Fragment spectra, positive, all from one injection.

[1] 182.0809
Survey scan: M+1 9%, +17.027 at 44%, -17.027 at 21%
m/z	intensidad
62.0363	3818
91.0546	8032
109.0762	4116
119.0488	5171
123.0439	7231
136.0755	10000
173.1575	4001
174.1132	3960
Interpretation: Neutral losses: CH2O2 to 136.0755. Main product ions: 136.0755 C8H10NO+, 123.0439 C7H7O2+, 91.0546 C7H7+. Likely Tyrosine, NC(Cc1ccc(O)cc1)C(=O)O (C9H11NO3, [M+H]+). Confidence 0.89. tR 19.7 min. Energy setting: 50.
Structure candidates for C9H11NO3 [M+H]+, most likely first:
- Tyrosine, NC(Cc1ccc(O)cc1)C(=O)O, p=0.89
- something else, p=0.11

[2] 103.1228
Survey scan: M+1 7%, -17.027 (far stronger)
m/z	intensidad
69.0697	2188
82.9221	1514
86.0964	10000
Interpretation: Neutral losses: NH3 to 86.0964. C5H15N2+; most likely C5H14N2 as [M+H]+. No structure assigned. Confidence 0.85. tR 19.7 min. Energy setting: 50.
Structure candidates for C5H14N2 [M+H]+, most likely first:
- Cadaverine, NCCCCCN, p=0.37
- 3-methylbutane-2,2-diamine, CC(C)C(C)(N)N, p=0.07
- Dimethylaminopropylamine, CN(C)CCCN, p=0.05
- something else, p=0.51

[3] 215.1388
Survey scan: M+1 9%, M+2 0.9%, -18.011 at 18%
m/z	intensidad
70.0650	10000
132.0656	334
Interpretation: Likely H-Pro-Val-OH, CC(C)C(NC(=O)C1CCCN1)C(=O)O or a close isomer (C10H18N2O3, [M+H]+). Confidence 0.78. tR 19.7 min. Energy setting: 50.
Structure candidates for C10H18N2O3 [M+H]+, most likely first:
- H-Pro-Val-OH, CC(C)C(NC(=O)C1CCCN1)C(=O)O, p=0.78
- something else, p=0.22

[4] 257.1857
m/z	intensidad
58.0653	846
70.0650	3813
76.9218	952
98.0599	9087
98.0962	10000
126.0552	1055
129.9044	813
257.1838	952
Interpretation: Main product ions: 98.0962 C6H12N+, 98.0599 C5H8NO+. Ion formula probably C13H25N2O3+. Confidence 0.83. The spectrum may be mixed. tR 19.7 min. Energy setting: 50.

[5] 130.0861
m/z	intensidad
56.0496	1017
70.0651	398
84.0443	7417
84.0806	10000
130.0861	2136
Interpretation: Neutral losses: CH2O2 to 84.0806, C2H6O to 84.0443. Assigned ions: 84.0806 C5H10N+, 84.0443 C4H6NO+, 56.0496 C3H6N+. Tentatively Pipecolic acid, O=C(O)C1CCCCN1 (C6H11NO2, [M+H]+). Confidence 0.70. The spectrum may be mixed. tR 19.7 min. Energy setting: 50.
Structure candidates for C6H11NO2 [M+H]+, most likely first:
- Pipecolic acid, O=C(O)C1CCCCN1, p=0.70
- something else, p=0.30

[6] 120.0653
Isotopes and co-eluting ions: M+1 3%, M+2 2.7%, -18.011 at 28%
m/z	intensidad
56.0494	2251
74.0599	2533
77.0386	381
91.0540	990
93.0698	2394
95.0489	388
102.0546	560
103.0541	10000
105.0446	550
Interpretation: Neutral losses: CH2O2 to 74.0599, CH2O2 + H2O to 56.0494. Fragment formulas: 74.0599 C3H8NO+, 56.0494 C3H6N+. Composition C4H10NO3+; not identified further. tR 19.7 min. Energy setting: 50.

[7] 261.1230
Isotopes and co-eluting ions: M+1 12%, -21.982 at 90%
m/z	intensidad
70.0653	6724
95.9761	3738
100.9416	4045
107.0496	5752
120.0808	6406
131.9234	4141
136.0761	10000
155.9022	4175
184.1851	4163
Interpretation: Fragment formulas: 136.0761 C8H10NO+, 120.0808 C8H10N+, 107.0496 C7H7O+, 70.0653 C4H8N+. [M+H]+ of C14H16N2O3; a weak lead is cyclo(tyrosyl-prolyl), O=C1NC(Cc2ccc(O)cc2)C(=O)N2CCCC12 or something close to it. Confidence 0.61. tR 19.7 min. Energy setting: 50.
Structure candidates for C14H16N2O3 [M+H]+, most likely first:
- cyclo(tyrosyl-prolyl), O=C1NC(Cc2ccc(O)cc2)C(=O)N2CCCC12, p=0.61
- something else, p=0.39

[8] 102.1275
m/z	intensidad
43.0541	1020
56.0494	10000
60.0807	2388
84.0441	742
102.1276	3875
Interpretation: Main product ions: 60.0807 C3H10N+, 43.0541 C3H7+. C6H16N+; most likely C6H15N as [M+H]+. No structure assigned. The spectrum may be mixed. tR 19.7 min. Energy setting: 50.

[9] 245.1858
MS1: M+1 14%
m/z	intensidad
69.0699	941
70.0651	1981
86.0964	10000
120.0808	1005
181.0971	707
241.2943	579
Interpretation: Main product ions: 86.0964 C5H12N+, 70.0651 C4H8N+. [M+H]+ of C12H24N2O3; a weak lead is H-Leu-Ile-OH, CCC(C)C(NC(=O)C(N)CC(C)C)C(=O)O or something close to it. Confidence 0.57. tR 19.7 min. Energy setting: 50.

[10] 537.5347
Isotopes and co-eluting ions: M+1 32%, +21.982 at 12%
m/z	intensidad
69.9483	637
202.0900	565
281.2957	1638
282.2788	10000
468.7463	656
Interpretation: Fragments: 282.2788 C18H36NO+, 281.2957 C18H37N2+. C34H69N2O2+; most likely C34H68N2O2 as [M+H]+. No structure assigned. Confidence 0.82. tR 19.7 min. Energy setting: 50.
Structure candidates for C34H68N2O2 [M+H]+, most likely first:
- N-[2-(hexadecanoylamino)ethyl]hexadecanamide, CCCCCCCCCCCCCCCC(=O)NCCNC(=O)CCCCCCCCCCCCCCC, p=0.47
- 2-hexyl-N-[2-(2-hexyldecanoylamino)ethyl]decanamide, CCCCCCCCC(CCCCCC)C(=O)NCCNC(=O)C(CCCCCC)CCCCCCCC, p=0.08
- something else, p=0.45

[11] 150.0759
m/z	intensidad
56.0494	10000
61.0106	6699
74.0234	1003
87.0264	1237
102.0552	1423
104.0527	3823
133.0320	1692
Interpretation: Fragment formulas: 102.0552 C4H8NO2+, 74.0234 C2H4NO2+, 56.0494 C3H6N+. C5H12NO4+; most likely C5H11NO4 as [M+H]+. No structure assigned. Some main peaks are unassigned, so the spectrum may be mixed. The spectrum may be mixed. tR 19.7 min. Energy setting: 50.

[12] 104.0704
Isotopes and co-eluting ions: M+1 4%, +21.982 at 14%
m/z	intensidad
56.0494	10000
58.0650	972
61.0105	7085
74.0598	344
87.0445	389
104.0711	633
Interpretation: Assigned ions: 58.0650 C3H8N+, 56.0494 C3H6N+. C4H10NO2+; most likely C4H9NO2 as [M+H]+. No structure assigned. Confidence 0.86. tR 19.7 min. Energy setting: 50.
Structure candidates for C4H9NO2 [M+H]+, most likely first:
- (3-aminooxetan-3-yl)methanol, NC1(CO)COC1, p=0.11
- something else, p=0.89

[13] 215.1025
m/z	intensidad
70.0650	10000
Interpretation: C9H15N2O4+; most likely C9H14N2O4 as [M+H]+. No structure assigned. Confidence 0.88. The spectrum may be mixed. tR 19.7 min. Energy setting: 50.

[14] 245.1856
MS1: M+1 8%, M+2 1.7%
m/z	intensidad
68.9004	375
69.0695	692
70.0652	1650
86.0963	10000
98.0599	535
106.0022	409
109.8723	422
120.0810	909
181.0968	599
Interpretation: Peaks explained: 120.0810 C8H10N+, 98.0599 C5H8NO+, 86.0963 C5H12N+, 70.0652 C4H8N+, 69.0695 C5H9+. [M+H]+ of C12H24N2O3; a weak lead is H-Leu-Ile-OH, CCC(C)C(NC(=O)C(N)CC(C)C)C(=O)O or something close to it. Confidence 0.57. tR 19.7 min. Energy setting: 50.

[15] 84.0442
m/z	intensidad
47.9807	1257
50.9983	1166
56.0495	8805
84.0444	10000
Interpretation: Neutral losses: CO to 56.0495. C4H6NO+; most likely C4H5NO as [M+H]+. No structure assigned. Confidence 0.86. The spectrum may be mixed. tR 19.7 min. Energy setting: 50.

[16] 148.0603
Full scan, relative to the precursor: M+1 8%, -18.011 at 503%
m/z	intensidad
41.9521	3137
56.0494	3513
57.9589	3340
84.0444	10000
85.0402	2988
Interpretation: Neutral losses: CH2O2 + H2O to 84.0444. Fragment formulas: 84.0444 C4H6NO+, 56.0494 C3H6N+. [M+H]+ of C5H9NO4; a weak lead is glutamic acid, NC(CCC(=O)O)C(=O)O or something close to it. Class: Carboxylic acids and derivatives. Confidence 0.53. tR 19.7 min. Energy setting: 50.
Structure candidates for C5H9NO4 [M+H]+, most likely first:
- glutamic acid, NC(CCC(=O)O)C(=O)O, p=0.49
- 4-Hydroxyglutamate semialdehyde, NC(CC(O)C=O)C(=O)O, p=0.08
- 2-amino-3-(3-hydroxyoxiran-2-yl)propanoic acid, NC(CC1OC1O)C(=O)O, p=0.03
- something else, p=0.40

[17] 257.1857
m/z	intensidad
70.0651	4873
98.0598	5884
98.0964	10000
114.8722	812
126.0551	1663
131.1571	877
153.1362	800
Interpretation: Assigned ions: 98.0964 C6H12N+, 98.0598 C5H8NO+. Ion formula probably C13H25N2O3+. Confidence 0.83. The spectrum may be mixed. tR 19.7 min. Energy setting: 50.

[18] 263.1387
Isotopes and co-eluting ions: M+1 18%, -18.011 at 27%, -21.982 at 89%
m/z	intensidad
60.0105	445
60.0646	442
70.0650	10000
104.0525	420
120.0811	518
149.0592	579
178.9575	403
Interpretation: Fragments: 149.0592 C9H9O2+, 120.0811 C8H10N+, 70.0650 C4H8N+. C14H19N2O3+; most likely C14H18N2O3 as [M+H]+. No structure assigned. Class: Carboxylic acids and derivatives. Confidence 0.81. tR 19.7 min. Energy setting: 50.
Structure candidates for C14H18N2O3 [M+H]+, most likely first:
- Prolylyphenylalanine, O=C(O)C(Cc1ccccc1)NC(=O)C1CCCN1, p=0.20
- something else, p=0.80

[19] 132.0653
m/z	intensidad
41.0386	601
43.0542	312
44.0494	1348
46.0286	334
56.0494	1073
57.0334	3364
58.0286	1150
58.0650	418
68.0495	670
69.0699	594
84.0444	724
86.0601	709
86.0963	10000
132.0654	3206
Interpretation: Neutral losses: C2H5NO2 to 57.0334. Main product ions: 58.0286 C2H4NO+, 57.0334 C3H5O+, 44.0494 C2H6N+. Composition C5H10NO3+; not identified further. The spectrum may be mixed. tR 19.7 min. Energy setting: 50.

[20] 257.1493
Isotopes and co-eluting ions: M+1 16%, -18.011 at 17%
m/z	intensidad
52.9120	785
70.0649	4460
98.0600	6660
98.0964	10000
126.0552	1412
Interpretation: Assigned ions: 126.0552 C6H8NO2+, 98.0964 C6H12N+, 98.0600 C5H8NO+, 70.0649 C4H8N+. C12H21N2O4+; most likely C12H20N2O4 as [M+H]+. No structure assigned. Confidence 0.75. tR 19.7 min. Energy setting: 50.
Structure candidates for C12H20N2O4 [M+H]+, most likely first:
- CCC(C)C(NC(=O)CN1CCCC1=O)C(=O)O, p=0.10
- CC(C)CC(NC(=O)C1CCCN1C=O)C(=O)O (in silico), p=0.06
- CCC(C)C(NC(=O)C1CCCN1C=O)C(=O)O (in silico), p=0.05
- CC(C)CC(NC(=O)CN1CCCC1=O)C(=O)O, p=0.03
- something else, p=0.76

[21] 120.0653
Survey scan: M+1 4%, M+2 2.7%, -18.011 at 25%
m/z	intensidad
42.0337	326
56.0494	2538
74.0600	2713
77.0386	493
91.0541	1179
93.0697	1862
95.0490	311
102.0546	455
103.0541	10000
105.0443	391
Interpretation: Neutral losses: CH2O2 to 74.0600, CH2O2 + H2O to 56.0494. Peaks explained: 102.0546 C4H8NO2+, 74.0600 C3H8NO+, 56.0494 C3H6N+. Composition C4H10NO3+; not identified further. tR 19.7 min. Energy setting: 50.

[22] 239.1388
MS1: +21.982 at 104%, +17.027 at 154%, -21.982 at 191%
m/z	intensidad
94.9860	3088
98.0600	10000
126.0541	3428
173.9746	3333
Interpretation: C12H19N2O3+; most likely C12H18N2O3 as [M+H]+. No structure assigned. Confidence 0.72. tR 19.7 min. Energy setting: 50.

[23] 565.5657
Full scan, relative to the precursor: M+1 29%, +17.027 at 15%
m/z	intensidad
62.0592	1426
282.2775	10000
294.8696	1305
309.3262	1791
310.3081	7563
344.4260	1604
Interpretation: Assigned ions: 309.3262 C20H41N2+, 62.0592 C2H8NO+. C36H73N2O2+; most likely C36H72N2O2 as [M+H]+. No structure assigned. tR 19.7 min. Energy setting: 50.

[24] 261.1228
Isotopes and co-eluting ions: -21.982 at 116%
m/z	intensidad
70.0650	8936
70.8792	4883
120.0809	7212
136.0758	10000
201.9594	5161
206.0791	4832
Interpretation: Fragments: 136.0758 C8H10NO+, 70.0650 C4H8N+. Likely cyclo(tyrosyl-prolyl), O=C1NC(Cc2ccc(O)cc2)C(=O)N2CCCC12 or a close isomer (C14H16N2O3, [M+H]+). Confidence 0.89. tR 19.7 min. Energy setting: 50.
Structure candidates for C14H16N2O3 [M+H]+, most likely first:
- cyclo(tyrosyl-prolyl), O=C1NC(Cc2ccc(O)cc2)C(=O)N2CCCC12, p=0.49
- something else, p=0.51

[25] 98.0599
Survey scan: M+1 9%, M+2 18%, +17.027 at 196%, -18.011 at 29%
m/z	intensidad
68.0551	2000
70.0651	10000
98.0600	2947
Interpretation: Neutral losses: CO to 70.0651. Composition C5H8NO+; not identified further. This scan alone may not settle the call. Confidence 0.98. tR 19.7 min. Energy setting: 50.
Structure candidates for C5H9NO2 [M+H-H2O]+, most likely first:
- Proline, O=C(O)C1CCCN1, p=0.25
- something else, p=0.75

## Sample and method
Species: Escherichia coli
MS platform: Thermo Orbitrap Exploris 240
This injection: strain: clinical isolate; material: culture supernatant; dose: 4x MIC; time: 2 h; timepoint: 2h; treatment: 4MIC CZA - 0MIC TGC
Project: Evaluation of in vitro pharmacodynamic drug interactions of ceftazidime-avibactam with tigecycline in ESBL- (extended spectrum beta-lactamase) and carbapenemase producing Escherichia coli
